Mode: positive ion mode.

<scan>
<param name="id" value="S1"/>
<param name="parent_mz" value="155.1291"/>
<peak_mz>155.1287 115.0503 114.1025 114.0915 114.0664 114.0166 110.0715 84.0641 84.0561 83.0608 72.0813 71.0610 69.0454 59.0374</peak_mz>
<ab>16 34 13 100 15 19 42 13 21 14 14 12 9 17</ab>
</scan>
Likely formula C7H14N4 ([M+H]+, ion C7H15N4+). Elutes at 24.4 min.

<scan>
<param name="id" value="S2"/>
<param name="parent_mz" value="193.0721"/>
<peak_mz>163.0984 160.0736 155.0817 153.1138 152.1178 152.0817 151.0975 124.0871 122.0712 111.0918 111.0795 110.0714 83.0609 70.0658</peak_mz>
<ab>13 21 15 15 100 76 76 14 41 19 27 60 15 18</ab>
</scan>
Ion formula probably C8H9N4O2+. This spectrum alone may not be enough to confirm it. Much of the strong signal is not assigned to this ion. Elutes at 24.4 min.

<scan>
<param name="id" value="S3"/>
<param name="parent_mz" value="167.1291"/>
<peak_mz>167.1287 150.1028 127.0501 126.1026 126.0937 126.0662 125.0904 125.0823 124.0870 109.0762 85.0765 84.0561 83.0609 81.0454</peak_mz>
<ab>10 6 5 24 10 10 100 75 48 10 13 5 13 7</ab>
<assignment>"C8H15N4+ (precursor)" "C8H12N3+ (loss of NH3)" "" "C6H12N3+ (loss of C2H3N)" "" "" "" "C5H9N4+ (loss of C3H6)" "C6H10N3+ (loss of C2H5N)" "C6H9N2+ (loss of C2H6N2)" "C4H9N2+ (loss of C4H6N2)" "C3H6N3+ (loss of C5H9N)" "C4H7N2+ (loss of C4H8N2)" "C4H5N2+ (loss of C4H10N2)"</assignment>
</scan>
Composition C8H15N4+; not identified further. Elutes at 24.5 min.

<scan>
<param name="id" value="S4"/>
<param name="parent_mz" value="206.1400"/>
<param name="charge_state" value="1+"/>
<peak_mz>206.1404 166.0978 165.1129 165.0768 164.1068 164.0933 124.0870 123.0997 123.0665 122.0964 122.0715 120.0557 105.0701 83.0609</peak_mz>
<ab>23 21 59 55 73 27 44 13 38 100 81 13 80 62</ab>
<assignment>"C10H16N5+ (precursor)" "" "C8H13N4+ (loss of C2H3N)" "" "" "C7H10N5+ (loss of C3H6)" "C6H10N3+ (loss of C4H6N2)" "" "C5H7N4+ (loss of C5H9N)" "C8H12N+ (loss of C2H4N4)" "C6H8N3+ (loss of C4H8N2)" "C6H6N3+ (loss of C4H10N2)" "" "C4H7N2+ (loss of C6H9N3)"</assignment>
</scan>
Ion formula probably C10H16N5+. This spectrum alone may not be enough to confirm it. Elutes at 24.7 min.

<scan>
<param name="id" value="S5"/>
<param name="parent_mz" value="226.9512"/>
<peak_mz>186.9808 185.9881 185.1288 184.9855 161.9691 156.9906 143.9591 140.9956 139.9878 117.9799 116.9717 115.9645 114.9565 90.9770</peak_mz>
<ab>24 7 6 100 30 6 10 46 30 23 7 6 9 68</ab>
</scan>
Reads as inorganic or metal-containing ion. Elutes at 24.7 min.

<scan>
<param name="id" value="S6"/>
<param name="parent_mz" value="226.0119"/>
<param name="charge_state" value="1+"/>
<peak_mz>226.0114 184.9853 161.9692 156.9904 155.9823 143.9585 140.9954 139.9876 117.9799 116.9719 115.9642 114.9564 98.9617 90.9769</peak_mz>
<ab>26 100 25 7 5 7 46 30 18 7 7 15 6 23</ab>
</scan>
Reads as inorganic or metal-containing ion. Elutes at 24.7 min.

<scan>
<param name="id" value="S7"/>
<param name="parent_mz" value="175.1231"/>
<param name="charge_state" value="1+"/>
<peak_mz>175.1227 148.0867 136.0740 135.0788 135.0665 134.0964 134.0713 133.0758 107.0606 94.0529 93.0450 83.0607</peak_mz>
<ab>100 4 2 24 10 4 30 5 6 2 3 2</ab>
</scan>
Neutral losses: C3H6 to 133.0758, C5H8 to 107.0606. By mass alone: 134.0964 C9H12N+, 133.0758 C8H9N2+, 107.0606 C6H7N2+, 93.0450 C5H5N2+, 83.0607 C4H7N2+. Elutes at 24.8 min.

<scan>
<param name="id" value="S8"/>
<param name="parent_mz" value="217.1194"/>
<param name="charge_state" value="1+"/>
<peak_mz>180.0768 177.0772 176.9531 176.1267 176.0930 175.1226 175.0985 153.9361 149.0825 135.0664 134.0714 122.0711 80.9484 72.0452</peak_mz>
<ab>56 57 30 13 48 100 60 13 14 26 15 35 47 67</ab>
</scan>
Ion formula probably C10H13N6+. This spectrum alone may not be enough to confirm it. Elutes at 24.8 min.

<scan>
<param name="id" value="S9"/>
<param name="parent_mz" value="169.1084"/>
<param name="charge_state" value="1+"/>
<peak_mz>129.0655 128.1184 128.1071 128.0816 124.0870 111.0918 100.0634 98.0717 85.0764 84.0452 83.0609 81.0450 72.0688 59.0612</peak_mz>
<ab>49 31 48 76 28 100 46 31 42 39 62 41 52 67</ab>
<assignment>"" "" "" "C5H10N3O+ (loss of C2H3N)" "C6H10N3+ (loss of CH3NO)" "C6H11N2+ (loss of CH2N2O)" "" "C4H8N3+ (loss of C3H5NO)" "C4H9N2+ (loss of C3H4N2O)" "C4H6NO+ (loss of C3H7N3)" "C4H7N2+ (loss of C3H6N2O)" "C4H5N2+ (loss of C3H8N2O)" "" "C2H7N2+ (loss of C5H6N2O)"</assignment>
</scan>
Ion formula probably C7H13N4O+. This spectrum alone may not be enough to confirm it. Elutes at 24.8 min.

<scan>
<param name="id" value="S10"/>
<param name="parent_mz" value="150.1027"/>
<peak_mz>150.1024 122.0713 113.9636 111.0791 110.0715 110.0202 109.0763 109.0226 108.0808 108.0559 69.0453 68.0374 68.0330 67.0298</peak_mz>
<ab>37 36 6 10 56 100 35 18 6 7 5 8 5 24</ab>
<assignment>"C8H12N3+ (precursor)" "C6H8N3+ (loss of C2H4)" "" "" "C5H8N3+ (loss of C3H4)" "" "C6H9N2+ (loss of C2H3N)" "" "C7H10N+ (loss of CH2N2)" "C5H6N3+ (loss of C3H6)" "C3H5N2+ (loss of C5H7N)" "" "" "C3H3N2+ (loss of C5H9N)"</assignment>
</scan>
Ion formula probably C8H12N3+. Elutes at 24.8 min.

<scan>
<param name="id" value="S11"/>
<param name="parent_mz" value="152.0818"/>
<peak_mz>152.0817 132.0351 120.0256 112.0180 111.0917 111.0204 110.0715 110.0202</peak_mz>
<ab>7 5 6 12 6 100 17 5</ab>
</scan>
Ion formula probably C7H10N3O+. Much of the strong signal is not assigned to this ion. Elutes at 24.8 min.

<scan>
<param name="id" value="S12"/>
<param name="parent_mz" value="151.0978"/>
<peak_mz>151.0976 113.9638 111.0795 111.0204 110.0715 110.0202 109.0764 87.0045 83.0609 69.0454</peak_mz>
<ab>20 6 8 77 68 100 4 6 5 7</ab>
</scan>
Ion formula probably C7H11N4+. Much of the strong signal is not assigned to this ion. Elutes at 24.8 min.

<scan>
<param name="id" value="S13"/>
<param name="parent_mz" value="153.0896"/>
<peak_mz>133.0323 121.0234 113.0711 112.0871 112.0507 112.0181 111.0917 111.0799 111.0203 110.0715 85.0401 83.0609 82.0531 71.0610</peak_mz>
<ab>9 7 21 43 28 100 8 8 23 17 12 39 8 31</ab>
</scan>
By mass alone: 113.0711 C5H9N2O+, 111.0917 C6H11N2+, 85.0401 C3H5N2O+, 83.0609 C4H7N2+. Elutes at 24.8 min.

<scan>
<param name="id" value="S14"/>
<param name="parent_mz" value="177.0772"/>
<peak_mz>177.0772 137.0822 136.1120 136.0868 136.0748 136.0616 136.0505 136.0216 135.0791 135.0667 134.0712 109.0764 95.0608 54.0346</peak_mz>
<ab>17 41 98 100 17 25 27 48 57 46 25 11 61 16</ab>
<assignment>"C8H9N4O+ (precursor)" "" "" "" "C6H8N4+•" "" "C6H6N3O+ (loss of C2H3N)" "" "C7H9N3+•" "C6H7N4+ (loss of C2H2O)" "C7H8N3+ (loss of HNCO)" "C6H9N2+ (loss of C2N2O)" "C5H7N2+ (loss of C3H2N2O)" "C3H4N+ (loss of C5H5N3O)"</assignment>
</scan>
Ion formula probably C8H9N4O+. Elutes at 24.8 min.

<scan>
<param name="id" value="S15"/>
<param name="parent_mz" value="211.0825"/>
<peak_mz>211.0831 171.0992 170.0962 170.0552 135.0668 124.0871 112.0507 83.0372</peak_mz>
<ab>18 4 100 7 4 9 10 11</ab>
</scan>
By mass alone: 170.0552 C6H8N3O3+. Elutes at 24.8 min.

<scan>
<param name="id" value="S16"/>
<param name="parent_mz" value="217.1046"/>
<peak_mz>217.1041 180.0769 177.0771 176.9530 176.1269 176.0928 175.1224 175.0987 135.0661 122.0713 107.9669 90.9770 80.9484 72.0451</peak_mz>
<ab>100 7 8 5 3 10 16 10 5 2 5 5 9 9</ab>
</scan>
Not annotated. Elutes at 24.8 min.

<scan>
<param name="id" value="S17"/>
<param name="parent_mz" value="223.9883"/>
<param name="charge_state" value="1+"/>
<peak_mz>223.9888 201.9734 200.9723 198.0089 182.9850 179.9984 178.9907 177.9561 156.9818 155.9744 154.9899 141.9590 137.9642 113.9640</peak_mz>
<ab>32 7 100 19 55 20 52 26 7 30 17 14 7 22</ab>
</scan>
Reads as inorganic or metal-containing ion. Elutes at 24.9 min.

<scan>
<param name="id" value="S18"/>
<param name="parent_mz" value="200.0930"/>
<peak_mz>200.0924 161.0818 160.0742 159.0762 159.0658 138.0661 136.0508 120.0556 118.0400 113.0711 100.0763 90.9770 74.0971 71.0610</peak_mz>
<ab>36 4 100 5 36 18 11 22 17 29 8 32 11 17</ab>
<assignment>"C10H10N5+ (precursor)" "C8H9N4+ (loss of C2HN)" "C8H8N4+•" "" "C8H7N4+ (loss of C2H3N)" "" "" "C6H6N3+ (loss of C4H4N2)" "C6H4N3+ (loss of C4H6N2)" "" "" "" "" ""</assignment>
</scan>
Ion formula probably C10H10N5+. Elutes at 25.0 min.

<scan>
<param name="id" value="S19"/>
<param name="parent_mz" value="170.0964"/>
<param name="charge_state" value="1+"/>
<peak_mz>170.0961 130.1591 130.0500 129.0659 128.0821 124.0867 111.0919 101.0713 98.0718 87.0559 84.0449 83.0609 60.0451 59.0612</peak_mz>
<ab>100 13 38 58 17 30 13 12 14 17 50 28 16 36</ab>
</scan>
Ion formula probably C12H12N+. This spectrum alone may not be enough to confirm it. Much of the strong signal is not assigned to this ion. Elutes at 25.0 min.

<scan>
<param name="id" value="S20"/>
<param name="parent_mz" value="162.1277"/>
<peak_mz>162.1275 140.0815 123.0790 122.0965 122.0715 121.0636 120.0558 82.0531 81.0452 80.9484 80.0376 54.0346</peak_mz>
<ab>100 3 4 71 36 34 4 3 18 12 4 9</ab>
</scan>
Ion formula probably C11H16N+. Elutes at 25.0 min.

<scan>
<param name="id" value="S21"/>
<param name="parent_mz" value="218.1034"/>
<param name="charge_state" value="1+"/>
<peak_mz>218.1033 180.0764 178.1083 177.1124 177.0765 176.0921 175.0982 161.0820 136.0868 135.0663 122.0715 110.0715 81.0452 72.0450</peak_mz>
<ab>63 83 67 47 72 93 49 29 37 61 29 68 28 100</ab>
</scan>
Neutral losses: C2H2O to 176.0921, HNCO to 175.0982, C6H10O4 to 72.0450. By mass alone: 136.0868 C7H10N3+, 81.0452 C4H5N2+, 72.0450 C3H6NO+. Elutes at 25.0 min.

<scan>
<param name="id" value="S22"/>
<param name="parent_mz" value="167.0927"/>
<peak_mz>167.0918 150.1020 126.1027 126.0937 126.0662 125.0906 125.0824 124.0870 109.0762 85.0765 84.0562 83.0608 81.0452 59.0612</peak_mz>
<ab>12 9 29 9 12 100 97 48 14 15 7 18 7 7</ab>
<assignment>"C7H11N4O+ (precursor)" "" "" "" "C5H8N3O+ (loss of C2H3N)" "" "C5H9N4+ (loss of C2H2O)" "C6H10N3+ (loss of HNCO)" "C6H9N2+ (loss of CH2N2O)" "C4H9N2+ (loss of C3H2N2O)" "C3H6N3+ (loss of C4H5NO)" "C4H7N2+ (loss of C3H4N2O)" "C4H5N2+ (loss of C3H6N2O)" "C2H7N2+ (loss of C5H4N2O)"</assignment>
</scan>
Ion formula probably C7H11N4O+. Elutes at 25.0 min.

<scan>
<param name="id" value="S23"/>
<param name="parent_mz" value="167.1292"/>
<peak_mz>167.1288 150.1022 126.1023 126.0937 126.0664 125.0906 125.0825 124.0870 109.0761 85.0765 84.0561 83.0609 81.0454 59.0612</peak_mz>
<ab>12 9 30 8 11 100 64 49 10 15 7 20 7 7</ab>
<assignment>"C8H15N4+ (precursor)" "C8H12N3+ (loss of NH3)" "C6H12N3+ (loss of C2H3N)" "" "" "" "C5H9N4+ (loss of C3H6)" "C6H10N3+ (loss of C2H5N)" "C6H9N2+ (loss of C2H6N2)" "C4H9N2+ (loss of C4H6N2)" "C3H6N3+ (loss of C5H9N)" "C4H7N2+ (loss of C4H8N2)" "C4H5N2+ (loss of C4H10N2)" "C2H7N2+ (loss of C6H8N2)"</assignment>
</scan>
Composition C8H15N4+; not identified further. Elutes at 25.0 min.

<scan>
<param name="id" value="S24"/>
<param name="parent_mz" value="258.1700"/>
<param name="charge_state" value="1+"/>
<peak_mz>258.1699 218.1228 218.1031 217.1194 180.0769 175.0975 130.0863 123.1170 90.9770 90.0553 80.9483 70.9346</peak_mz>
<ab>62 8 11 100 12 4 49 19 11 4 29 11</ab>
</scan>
By mass alone: 130.0863 C6H12NO2+, 123.1170 C9H15+. Elutes at 25.0 min.

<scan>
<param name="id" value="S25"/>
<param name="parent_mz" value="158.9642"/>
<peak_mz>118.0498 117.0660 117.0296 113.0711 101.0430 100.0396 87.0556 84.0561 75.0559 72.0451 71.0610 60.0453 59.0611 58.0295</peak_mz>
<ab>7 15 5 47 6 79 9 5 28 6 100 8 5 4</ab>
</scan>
No annotation. Elutes at 25.1 min.

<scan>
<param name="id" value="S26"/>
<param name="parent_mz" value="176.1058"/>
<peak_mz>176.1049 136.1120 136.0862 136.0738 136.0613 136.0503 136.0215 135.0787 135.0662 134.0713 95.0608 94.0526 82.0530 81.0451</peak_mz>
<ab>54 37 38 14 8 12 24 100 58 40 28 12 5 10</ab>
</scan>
By mass alone: 136.1120 C9H14N+, 136.0862 C7H10N3+. Elutes at 25.1 min.

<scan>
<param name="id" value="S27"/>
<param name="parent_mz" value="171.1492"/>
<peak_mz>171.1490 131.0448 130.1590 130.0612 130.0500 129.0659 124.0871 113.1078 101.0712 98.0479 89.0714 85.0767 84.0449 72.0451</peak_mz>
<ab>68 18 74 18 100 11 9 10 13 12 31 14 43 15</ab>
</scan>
Ion formula probably C9H19N2O+. Elutes at 25.1 min.

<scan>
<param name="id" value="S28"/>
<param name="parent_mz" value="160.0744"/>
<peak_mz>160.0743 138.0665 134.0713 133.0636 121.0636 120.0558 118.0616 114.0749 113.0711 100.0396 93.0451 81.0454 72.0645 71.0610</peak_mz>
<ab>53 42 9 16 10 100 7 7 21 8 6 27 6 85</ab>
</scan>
Neutral losses: HCN to 133.0636. By mass alone: 93.0451 C5H5N2+, 81.0454 C4H5N2+. Elutes at 25.1 min.

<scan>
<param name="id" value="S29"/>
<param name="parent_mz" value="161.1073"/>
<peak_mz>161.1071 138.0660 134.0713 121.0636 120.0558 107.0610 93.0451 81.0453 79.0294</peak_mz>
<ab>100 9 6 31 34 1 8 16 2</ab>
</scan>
Ion formula probably C10H13N2+. Elutes at 25.1 min.

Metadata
Organisms in the study include: Maribacter ulvicola strain DSM 15366, Algoriphagus sp. PR1, Zobellia uliginosa, Labrenzia sp. 011
Medium: marine broth
Extract: SPE with methanol steps (20, 50, 100%)
Title: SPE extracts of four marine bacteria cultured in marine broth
